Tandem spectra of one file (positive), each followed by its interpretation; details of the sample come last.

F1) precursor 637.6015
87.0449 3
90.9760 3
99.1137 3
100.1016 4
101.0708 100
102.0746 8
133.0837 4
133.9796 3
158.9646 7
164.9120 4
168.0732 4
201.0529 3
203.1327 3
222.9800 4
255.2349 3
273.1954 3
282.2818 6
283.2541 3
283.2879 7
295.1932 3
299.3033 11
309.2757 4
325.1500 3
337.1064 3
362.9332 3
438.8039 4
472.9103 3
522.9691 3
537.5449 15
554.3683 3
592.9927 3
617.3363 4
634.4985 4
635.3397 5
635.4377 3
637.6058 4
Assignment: Likely inorganic or metal-containing ion. This scan alone may not settle the call. Eluted at 629 s.

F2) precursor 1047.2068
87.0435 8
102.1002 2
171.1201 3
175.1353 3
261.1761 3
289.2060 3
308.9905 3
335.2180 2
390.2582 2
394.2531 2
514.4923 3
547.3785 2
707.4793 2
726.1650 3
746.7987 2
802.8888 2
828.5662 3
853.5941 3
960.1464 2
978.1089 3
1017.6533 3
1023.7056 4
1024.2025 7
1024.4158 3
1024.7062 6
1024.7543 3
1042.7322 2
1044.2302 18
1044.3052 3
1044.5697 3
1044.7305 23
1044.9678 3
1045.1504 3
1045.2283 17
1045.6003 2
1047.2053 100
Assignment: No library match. Formula: undetermined. Low-mass fragments fit 87.0435 C4H7O2+. Eluted at 626 s.

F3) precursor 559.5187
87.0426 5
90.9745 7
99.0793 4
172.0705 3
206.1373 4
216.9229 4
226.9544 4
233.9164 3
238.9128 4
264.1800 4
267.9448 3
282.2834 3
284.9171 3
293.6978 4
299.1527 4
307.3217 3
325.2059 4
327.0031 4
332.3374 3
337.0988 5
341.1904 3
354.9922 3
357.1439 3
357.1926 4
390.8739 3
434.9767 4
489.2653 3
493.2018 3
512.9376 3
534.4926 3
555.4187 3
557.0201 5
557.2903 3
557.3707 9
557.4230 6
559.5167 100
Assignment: Ion formula C34H68N2NaO2+; adduct and structure open. Another ion of the same compound would help confirm this. Eluted at 622 s.

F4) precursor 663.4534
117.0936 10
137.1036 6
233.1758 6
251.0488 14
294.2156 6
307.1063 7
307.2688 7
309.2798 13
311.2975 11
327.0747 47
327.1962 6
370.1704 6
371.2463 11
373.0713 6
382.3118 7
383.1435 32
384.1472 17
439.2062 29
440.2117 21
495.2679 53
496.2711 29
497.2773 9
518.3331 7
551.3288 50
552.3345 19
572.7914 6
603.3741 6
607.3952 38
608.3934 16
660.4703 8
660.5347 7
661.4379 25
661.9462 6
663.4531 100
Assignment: Ion formula C42H64O4P+; adduct and structure open. This scan alone may not settle the call. Eluted at 618 s.

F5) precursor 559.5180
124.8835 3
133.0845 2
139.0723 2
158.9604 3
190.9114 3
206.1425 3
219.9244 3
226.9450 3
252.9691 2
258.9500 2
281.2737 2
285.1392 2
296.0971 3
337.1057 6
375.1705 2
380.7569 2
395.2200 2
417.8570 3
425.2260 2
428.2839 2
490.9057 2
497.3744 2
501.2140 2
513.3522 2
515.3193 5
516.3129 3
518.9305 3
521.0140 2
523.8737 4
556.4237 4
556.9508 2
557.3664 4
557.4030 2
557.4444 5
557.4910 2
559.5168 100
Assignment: Ion formula C34H68N2NaO2+; adduct and structure open. Another ion of the same compound would help confirm this. Eluted at 623 s.

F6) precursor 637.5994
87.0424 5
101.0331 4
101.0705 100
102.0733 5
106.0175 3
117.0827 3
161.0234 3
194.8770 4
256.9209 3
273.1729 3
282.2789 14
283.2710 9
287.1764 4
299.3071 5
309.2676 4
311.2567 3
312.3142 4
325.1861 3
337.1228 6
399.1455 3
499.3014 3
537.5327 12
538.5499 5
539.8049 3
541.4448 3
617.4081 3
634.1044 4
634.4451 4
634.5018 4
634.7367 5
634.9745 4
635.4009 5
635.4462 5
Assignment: Likely inorganic or metal-containing ion. This scan alone may not settle the call. Eluted at 627 s.

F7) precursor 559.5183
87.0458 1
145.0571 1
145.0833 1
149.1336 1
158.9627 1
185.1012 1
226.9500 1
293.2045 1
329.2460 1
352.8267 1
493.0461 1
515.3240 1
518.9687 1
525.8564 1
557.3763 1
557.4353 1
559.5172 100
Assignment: Ion formula C34H68N2NaO2+; adduct and structure open. Another ion of the same compound would help confirm this. Eluted at 625 s.

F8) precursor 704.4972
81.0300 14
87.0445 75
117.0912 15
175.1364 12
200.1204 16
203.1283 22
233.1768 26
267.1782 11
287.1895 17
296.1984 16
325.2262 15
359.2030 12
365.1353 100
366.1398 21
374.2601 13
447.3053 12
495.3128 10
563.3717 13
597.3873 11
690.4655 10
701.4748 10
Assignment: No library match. Formula: undetermined. Low-mass fragments fit 117.0912 C6H13O2+, 87.0445 C4H7O2+. Eluted at 626 s.

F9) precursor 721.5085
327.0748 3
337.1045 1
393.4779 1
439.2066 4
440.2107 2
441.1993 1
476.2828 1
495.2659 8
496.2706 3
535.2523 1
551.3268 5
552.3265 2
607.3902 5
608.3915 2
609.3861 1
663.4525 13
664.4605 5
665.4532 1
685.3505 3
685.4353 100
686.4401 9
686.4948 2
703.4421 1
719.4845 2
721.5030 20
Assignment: Best ion formula, uncertain: C44H70N2O4P+. Another ion of the same compound would help confirm this. Some main peaks are unassigned, so the spectrum may be mixed. Eluted at 618 s.

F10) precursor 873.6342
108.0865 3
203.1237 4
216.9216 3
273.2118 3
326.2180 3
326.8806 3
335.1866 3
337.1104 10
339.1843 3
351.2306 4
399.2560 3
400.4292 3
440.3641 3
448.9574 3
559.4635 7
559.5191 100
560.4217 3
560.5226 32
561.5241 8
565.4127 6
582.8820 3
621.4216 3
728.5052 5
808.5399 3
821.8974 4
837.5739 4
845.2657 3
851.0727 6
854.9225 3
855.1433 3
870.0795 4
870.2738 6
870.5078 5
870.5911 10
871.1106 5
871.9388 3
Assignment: Best ion formula, uncertain: C47H90N2O10P+. Eluted at 628 s.
Annotated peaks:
- 559.5191 = C36H67N2O2+

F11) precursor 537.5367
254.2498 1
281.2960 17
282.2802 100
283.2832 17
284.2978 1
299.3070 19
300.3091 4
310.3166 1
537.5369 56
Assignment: [M+H]+ of C34H68N2O2; a weak lead is N-[2-(hexadecanoylamino)ethyl]hexadecanamide, CCCCCCCCCCCCCCCC(=O)NCCNC(=O)CCCCCCCCCCCCCCC or something close to it. Class: Fatty Acyls. Eluted at 627 s.
Annotated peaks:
- 537.5369 = C34H69N2O2+ precursor
- 299.3070 = C18H39N2O+
- 282.2802 = C18H36NO+
- 281.2960 = C18H37N2+
Chance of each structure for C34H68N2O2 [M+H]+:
- N-[2-(hexadecanoylamino)ethyl]hexadecanamide, CCCCCCCCCCCCCCCC(=O)NCCNC(=O)CCCCCCCCCCCCCCC, p=68%
- other, p=32%

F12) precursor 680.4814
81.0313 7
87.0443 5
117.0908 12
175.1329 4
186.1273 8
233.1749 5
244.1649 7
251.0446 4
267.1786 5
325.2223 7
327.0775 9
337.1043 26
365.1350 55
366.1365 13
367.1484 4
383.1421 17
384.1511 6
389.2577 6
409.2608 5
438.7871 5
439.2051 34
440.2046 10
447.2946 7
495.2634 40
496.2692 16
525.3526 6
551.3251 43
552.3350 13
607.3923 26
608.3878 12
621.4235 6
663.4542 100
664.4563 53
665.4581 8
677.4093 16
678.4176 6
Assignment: Likely Tris(2,4-di-tert-butylphenyl)phosphate, CC(C)(C)c1ccc(OP(=O)(Oc2ccc(C(C)(C)C)cc2C(C)(C)C)Oc2ccc(C(C)(C)C)cc2C(C)(C)C)c(C(C)(C)C)c1 (C42H63O4P, [M+NH4]+). Eluted at 617 s.

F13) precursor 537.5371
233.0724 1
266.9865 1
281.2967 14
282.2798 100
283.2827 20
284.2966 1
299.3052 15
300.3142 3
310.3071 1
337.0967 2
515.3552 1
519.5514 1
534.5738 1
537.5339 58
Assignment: [M+H]+ of C34H68N2O2; a weak lead is N-[2-(hexadecanoylamino)ethyl]hexadecanamide, CCCCCCCCCCCCCCCC(=O)NCCNC(=O)CCCCCCCCCCCCCCC or something close to it. Class: Fatty Acyls. Eluted at 626 s.
Annotated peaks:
- 537.5339 = C34H69N2O2+ precursor
- 299.3052 = C18H39N2O+
- 282.2798 = C18H36NO+
Chance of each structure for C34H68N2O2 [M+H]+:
- N-[2-(hexadecanoylamino)ethyl]hexadecanamide, CCCCCCCCCCCCCCCC(=O)NCCNC(=O)CCCCCCCCCCCCCCC, p=68%
- other, p=32%

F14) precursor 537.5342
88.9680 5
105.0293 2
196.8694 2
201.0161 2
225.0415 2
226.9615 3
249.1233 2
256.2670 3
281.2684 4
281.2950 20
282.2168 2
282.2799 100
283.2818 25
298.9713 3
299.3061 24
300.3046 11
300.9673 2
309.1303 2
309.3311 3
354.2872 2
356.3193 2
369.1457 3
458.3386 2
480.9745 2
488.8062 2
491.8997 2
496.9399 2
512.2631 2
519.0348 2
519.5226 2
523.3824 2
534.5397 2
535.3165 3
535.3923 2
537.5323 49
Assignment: [M+H]+ of C34H68N2O2; a weak lead is N-[2-(hexadecanoylamino)ethyl]hexadecanamide, CCCCCCCCCCCCCCCC(=O)NCCNC(=O)CCCCCCCCCCCCCCC or something close to it. This scan alone may not settle the call. Eluted at 625 s.
Annotated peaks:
- 537.5323 = C34H69N2O2+ precursor
- 299.3061 = C18H39N2O+
- 282.2799 = C18H36NO+
- 281.2950 = C18H37N2+
Chance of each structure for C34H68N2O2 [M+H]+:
- N-[2-(hexadecanoylamino)ethyl]hexadecanamide, CCCCCCCCCCCCCCCC(=O)NCCNC(=O)CCCCCCCCCCCCCCC, p=69%
- other, p=31%

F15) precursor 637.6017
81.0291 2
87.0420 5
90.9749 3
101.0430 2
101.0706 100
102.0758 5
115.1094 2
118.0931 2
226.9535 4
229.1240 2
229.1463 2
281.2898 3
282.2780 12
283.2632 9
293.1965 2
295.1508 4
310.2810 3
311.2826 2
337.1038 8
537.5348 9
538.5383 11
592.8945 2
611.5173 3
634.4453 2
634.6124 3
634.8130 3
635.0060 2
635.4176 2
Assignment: Likely inorganic or metal-containing ion. This scan alone may not settle the call. Eluted at 629 s.

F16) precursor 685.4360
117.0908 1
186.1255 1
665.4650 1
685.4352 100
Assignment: Best ion formula, uncertain: C42H63NaO4P+. Another ion of the same compound would help confirm this. Eluted at 617 s.

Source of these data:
Species: Homo sapiens
Mass spectrometer: maXis
Sample: material: feces
Data set: Danone fermentation study
